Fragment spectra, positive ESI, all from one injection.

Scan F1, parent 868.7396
211.1348 = 126 "C15H17N+•"
358.0126 = 115
360.1757 = 100
460.7696 = 132
521.4314 = 110
549.4865 = 999 "C35H65O4+"
549.5697 = 150
595.4857 = 214
597.4943 = 126
851.6833 = 136
Identity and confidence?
C55H98NO6+; most likely C55H94O6 as [M+NH4]+. No structure assigned. Confidence 0.80. tR 587 s.

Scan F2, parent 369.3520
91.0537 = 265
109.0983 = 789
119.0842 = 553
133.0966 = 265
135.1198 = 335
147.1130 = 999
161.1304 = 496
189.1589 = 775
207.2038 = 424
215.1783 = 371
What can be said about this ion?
Ion formula C27H45+; adduct and structure open. Much of the strong signal is not assigned to this ion. tR 588 s.

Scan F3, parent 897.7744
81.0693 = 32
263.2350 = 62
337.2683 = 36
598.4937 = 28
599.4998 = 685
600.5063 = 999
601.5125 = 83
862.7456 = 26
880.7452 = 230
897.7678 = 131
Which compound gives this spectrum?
Ion formula C57H102NO6+; adduct and structure open. The selected precursor is its M+1 isotope peak. tR 593 s.

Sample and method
Species: Mus musculus
Sample: method: Q-TOF positive mode, MS/MS, CSH column
Study: Metabolomics Workbench ST000321 - GNPS - Effects of LGG on current drinkers gut metabolism
Accession: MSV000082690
